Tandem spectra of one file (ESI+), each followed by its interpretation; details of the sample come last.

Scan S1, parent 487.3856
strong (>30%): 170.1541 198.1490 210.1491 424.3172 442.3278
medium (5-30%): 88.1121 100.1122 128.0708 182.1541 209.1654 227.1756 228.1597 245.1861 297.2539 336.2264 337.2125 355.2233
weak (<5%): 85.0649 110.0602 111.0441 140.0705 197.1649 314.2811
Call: Ion C25H51N4O5+, likely [M+NH4]+ of C25H47N3O5; structure open. RT = 372 s.
Annotated peaks: 88.1121 = C5H14N+; 100.1122 = C6H14N+; 128.0708 = C6H10NO2+; 170.1541 = C10H20NO+; 182.1541 = C11H20NO+; 198.1490 = C11H20NO2+; 209.1654 = C12H21N2O+; 210.1491 = C12H20NO2+; 227.1756 = C12H23N2O2+; 228.1597 = C12H22NO3+; 245.1861 = C12H25N2O3+; 297.2539 = C17H33N2O2+; 424.3172 = C23H42N3O4+ loss of C2H9NO; 442.3278 = C23H44N3O5+ loss of C2H7N

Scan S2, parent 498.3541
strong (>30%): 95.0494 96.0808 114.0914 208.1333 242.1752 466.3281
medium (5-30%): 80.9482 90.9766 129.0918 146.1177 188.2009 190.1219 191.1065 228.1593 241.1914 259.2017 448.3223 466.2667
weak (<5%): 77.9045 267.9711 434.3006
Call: Ion C26H48N3O6+, likely [M+H]+ of C26H47N3O6; structure open. RT = 384 s.
Annotated peaks: 95.0494 = C6H7O+; 96.0808 = C6H10N+; 114.0914 = C6H12NO+; 129.0918 = C7H13O2+; 146.1177 = C7H16NO2+; 188.2009 = C11H26NO+; 191.1065 = C12H15O2+; 208.1333 = C12H18NO2+; 228.1593 = C12H22NO3+; 241.1914 = C13H25N2O2+; 242.1752 = C13H24NO3+; 259.2017 = C13H27N2O3+; 434.3006 = C24H40N3O4+ loss of C2H8O2; 466.3281 = C25H44N3O5+ loss of CH4O

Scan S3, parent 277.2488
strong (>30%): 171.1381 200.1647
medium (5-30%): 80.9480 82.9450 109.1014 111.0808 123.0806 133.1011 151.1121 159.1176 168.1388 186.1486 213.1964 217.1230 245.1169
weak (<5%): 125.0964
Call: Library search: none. Tentative formulas, best first: C14H33N2O3+ (score 0.39, explains 57%). RT = 398 s

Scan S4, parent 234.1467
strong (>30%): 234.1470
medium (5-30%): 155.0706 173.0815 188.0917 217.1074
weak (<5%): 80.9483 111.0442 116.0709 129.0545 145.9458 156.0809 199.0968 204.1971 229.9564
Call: Ion formula C12H21NNaO2+; adduct and structure open. This ion alone may not settle the call. RT = 401 s

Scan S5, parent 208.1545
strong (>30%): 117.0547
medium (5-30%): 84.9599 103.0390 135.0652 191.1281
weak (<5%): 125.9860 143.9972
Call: Ion C9H22NO4+, likely [M+NH4]+ of C9H18O4; structure open. Some main peaks are unassigned, so the spectrum may be mixed. RT = 414 s

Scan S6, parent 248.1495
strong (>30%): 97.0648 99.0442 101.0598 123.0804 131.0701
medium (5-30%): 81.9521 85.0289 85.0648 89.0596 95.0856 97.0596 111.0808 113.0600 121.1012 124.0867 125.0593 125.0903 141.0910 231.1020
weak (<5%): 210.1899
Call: Ion C11H22NO5+, likely [M+NH4]+ of C11H18O5; structure open. RT = 416 s.
Annotated peaks: 85.0289 = C4H5O2+; 85.0648 = C5H9O+; 89.0596 = C4H9O2+; 95.0856 = C7H11+; 97.0648 = C6H9O+; 99.0442 = C5H7O2+; 101.0598 = C5H9O2+; 111.0808 = C7H11O+; 113.0600 = C6H9O2+; 121.1012 = C9H13+; 123.0804 = C8H11O+; 125.0593 = C7H9O2+; 131.0701 = C6H11O3+; 141.0910 = C8H13O2+

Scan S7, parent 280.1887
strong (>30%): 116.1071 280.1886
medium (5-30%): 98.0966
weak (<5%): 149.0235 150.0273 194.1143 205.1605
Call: Best ion formula, uncertain: C14H27NNaO3+. This ion alone may not settle the call. RT = 419 s.
Annotated peaks: 98.0966 = C6H12N+; 116.1071 = C6H14NO+; 280.1886 = C14H27NNaO3+ precursor

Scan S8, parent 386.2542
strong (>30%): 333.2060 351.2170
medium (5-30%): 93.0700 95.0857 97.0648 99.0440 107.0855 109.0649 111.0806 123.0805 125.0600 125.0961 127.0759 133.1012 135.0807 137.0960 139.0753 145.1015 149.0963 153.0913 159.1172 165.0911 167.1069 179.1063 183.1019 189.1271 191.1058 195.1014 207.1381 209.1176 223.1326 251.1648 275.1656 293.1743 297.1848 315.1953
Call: Best ion formula, uncertain: C20H36NO6+. RT = 426 s.
Annotated peaks: 93.0700 = C7H9+; 95.0857 = C7H11+; 97.0648 = C6H9O+; 99.0440 = C5H7O2+; 107.0855 = C8H11+; 109.0649 = C7H9O+; 111.0806 = C7H11O+; 123.0805 = C8H11O+; 125.0600 = C7H9O2+; 125.0961 = C8H13O+; 127.0759 = C7H11O2+; 133.1012 = C10H13+; 135.0807 = C9H11O+; 137.0960 = C9H13O+; 139.0753 = C8H11O2+; 145.1015 = C11H13+; 149.0963 = C10H13O+; 153.0913 = C9H13O2+; 159.1172 = C12H15+; 165.0911 = C10H13O2+; 167.1069 = C10H15O2+; 179.1063 = C11H15O2+; 183.1019 = C10H15O3+; 189.1271 = C13H17O+; 195.1014 = C11H15O3+; 207.1381 = C13H19O2+; 209.1176 = C12H17O3+; 223.1326 = C13H19O3+; 251.1648 = C15H23O3+; 293.1743 = C17H25O4+ loss of C3H11NO2; 297.1848 = C20H25O2+ loss of H11NO4; 315.1953 = C20H27O3+ loss of H9NO3; 333.2060 = C20H29O4+ loss of 2 H2O + NH3; 351.2170 = C20H31O5+ loss of H2O + NH3

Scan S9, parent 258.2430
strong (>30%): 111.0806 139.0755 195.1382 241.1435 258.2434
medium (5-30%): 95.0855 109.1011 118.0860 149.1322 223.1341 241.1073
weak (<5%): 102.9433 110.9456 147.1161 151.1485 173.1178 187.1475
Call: Best ion formula, uncertain: C15H32NO2+. RT = 434 s

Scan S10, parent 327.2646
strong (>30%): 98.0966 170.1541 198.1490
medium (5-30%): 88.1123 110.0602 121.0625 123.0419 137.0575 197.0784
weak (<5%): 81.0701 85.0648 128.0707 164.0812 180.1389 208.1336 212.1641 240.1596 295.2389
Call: Ion C18H35N2O3+, likely [M+H]+ of C18H34N2O3; structure open. RT = 434 s.
Annotated peaks: 88.1123 = C5H14N+; 98.0966 = C6H12N+; 110.0602 = C6H8NO+; 170.1541 = C10H20NO+; 198.1490 = C11H20NO2+; 240.1596 = C13H22NO3+ loss of C5H13N

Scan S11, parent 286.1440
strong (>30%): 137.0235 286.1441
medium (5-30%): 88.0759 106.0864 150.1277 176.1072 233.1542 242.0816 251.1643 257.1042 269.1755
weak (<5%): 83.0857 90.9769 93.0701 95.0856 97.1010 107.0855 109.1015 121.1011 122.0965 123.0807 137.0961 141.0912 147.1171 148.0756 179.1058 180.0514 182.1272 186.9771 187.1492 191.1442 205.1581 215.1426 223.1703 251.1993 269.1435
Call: Tentatively [4-(diethylamino)phenyl]-(2,4-dihydroxyphenyl)methanone, CCN(CC)c1ccc(C(=O)c2ccc(O)cc2O)cc1 (C17H19NO3, [M+H]+). Likely class: Benzene and substituted derivatives. RT = 462 s.
Annotated peaks: 88.0759 = C4H10NO+; 95.0856 = C7H11+; 97.1010 = C7H13+; 106.0864 = C4H12NO2+; 109.1015 = C8H13+; 122.0965 = C8H12N+; 123.0807 = C8H11O+; 137.0235 = C7H5O3+; 137.0961 = C9H13O+; 141.0912 = C8H13O2+; 150.1277 = C10H16N+; 176.1072 = C11H14NO+; 242.0816 = C14H12NO3+ loss of C3H8; 257.1042 = C15H15NO3+•; 286.1441 = C17H20NO3+ precursor
Structure candidates for C17H19NO3 [M+H]+, most likely first: [4-(diethylamino)phenyl]-(2,4-dihydroxyphenyl)methanone, CCN(CC)c1ccc(C(=O)c2ccc(O)cc2O)cc1, p=64%; [4-(diethylamino)phenyl]-(2,3-dihydroxyphenyl)methanone, CCN(CC)c1ccc(C(=O)c2cccc(O)c2O)cc1, p=9%; not listed, p=27%

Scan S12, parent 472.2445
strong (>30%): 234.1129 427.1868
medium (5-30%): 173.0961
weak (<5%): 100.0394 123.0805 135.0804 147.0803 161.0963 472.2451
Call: Ion C25H34N3O6+, likely [M+H]+ of C25H33N3O6; structure open. RT = 475 s.
Annotated peaks: 173.0961 = C12H13O+; 234.1129 = C13H16NO3+; 427.1868 = C23H27N2O6+ loss of C2H7N; 472.2451 = C25H34N3O6+ precursor

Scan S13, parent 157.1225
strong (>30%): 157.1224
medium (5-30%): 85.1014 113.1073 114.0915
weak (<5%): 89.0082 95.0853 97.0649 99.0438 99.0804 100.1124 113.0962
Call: Ion C9H17O2+, likely [M+H]+ of C9H16O2; structure open. RT = 476 s

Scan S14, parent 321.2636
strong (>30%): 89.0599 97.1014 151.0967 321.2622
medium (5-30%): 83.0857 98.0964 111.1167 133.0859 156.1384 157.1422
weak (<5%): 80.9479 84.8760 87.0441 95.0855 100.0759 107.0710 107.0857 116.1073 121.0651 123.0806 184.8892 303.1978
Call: Ion C17H37O5+, likely [M+H]+ of C17H36O5; structure open. Likely class: Organooxygen compounds. RT = 477 s.
Annotated peaks: 83.0857 = C6H11+; 95.0855 = C7H11+; 97.1014 = C7H13+; 107.0710 = C4H11O3+; 111.1167 = C8H15+; 123.0806 = C8H11O+; 151.0967 = C6H15O4+; 321.2622 = C17H37O5+ precursor
Structure candidates for C17H36O5 [M+H]+, most likely first: 11-[2-[2-(2-hydroxyethoxy)ethoxy]ethoxy]undecan-1-ol, OCCCCCCCCCCCOCCOCCOCCO, p=6%; 1-[2-[2-(2-hydroxyethoxy)ethoxy]ethoxy]undecan-2-ol, CCCCCCCCCC(O)COCCOCCOCCO, p=5%; not listed, p=89%

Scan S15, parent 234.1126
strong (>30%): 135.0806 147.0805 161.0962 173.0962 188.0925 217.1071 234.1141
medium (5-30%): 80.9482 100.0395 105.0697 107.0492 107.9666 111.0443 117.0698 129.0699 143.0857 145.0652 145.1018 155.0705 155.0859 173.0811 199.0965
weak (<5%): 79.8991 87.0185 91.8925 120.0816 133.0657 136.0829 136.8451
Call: Best ion formula, uncertain: C13H16NO3+. This spectrum alone may not be enough to confirm it. RT = 480 s.
Annotated peaks: 100.0395 = C4H6NO2+; 105.0697 = C8H9+; 107.0492 = C7H7O+; 111.0443 = C6H7O2+; 117.0698 = C9H9+; 129.0699 = C10H9+; 133.0657 = C9H9O+; 135.0806 = C9H11O+ loss of C4H5NO2; 143.0857 = C11H11+ loss of C2H5NO3; 145.0652 = C10H9O+ loss of C3H7NO2; 145.1018 = C11H13+ loss of C2H3NO3; 147.0805 = C10H11O+ loss of C3H5NO2; 155.0705 = C8H11O3+ loss of C5H5N; 155.0859 = C12H11+ loss of CH5NO3; 161.0962 = C11H13O+ loss of C2H3NO2; 173.0962 = C12H13O+ loss of CH3NO2; 234.1141 = C13H16NO3+ precursor

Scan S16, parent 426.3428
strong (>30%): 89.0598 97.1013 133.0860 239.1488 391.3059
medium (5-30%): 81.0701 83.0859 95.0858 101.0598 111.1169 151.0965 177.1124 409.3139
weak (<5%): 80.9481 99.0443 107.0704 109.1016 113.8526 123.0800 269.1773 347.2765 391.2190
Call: Ion C21H48NO7+, likely [M+NH4]+ of C21H44O7; structure open. Likely class: Organooxygen compounds. RT = 486 s.
Annotated peaks: 81.0701 = C6H9+; 83.0859 = C6H11+; 89.0598 = C4H9O2+; 95.0858 = C7H11+; 97.1013 = C7H13+; 101.0598 = C5H9O2+; 107.0704 = C4H11O3+; 109.1016 = C8H13+; 111.1169 = C8H15+; 133.0860 = C6H13O3+; 151.0965 = C6H15O4+; 177.1124 = C8H17O4+; 239.1488 = C10H23O6+; 391.3059 = C21H43O6+ loss of H2O + NH3
Structure candidates for C21H44O7 [M+NH4]+, most likely first: CCCCCCCCCC(O)COCCOCCOCCOCCOCCO, p=14%; OCCCCCCCCCCCOCCOCCOCCOCCOCCO (in silico), p=9%; not listed, p=77%

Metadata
Source given for the study: Ocean Environmental Samples
Acquired on: Q Exactive
Run details: method: Q Exactive LC-MS
Dataset: 220420 PlumesBlooms EnvMetabOrbi
Accession: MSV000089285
